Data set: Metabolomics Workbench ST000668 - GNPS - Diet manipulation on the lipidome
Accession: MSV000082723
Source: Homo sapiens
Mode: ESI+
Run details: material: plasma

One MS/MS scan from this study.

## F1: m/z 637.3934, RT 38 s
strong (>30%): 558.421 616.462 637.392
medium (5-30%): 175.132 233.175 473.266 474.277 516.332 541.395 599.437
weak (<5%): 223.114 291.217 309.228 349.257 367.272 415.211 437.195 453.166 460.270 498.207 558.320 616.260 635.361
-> Best ion formula, uncertain: C30H62KO11+. Another ion of the same compound would help confirm this. Much of the strong signal is not assigned to this ion.
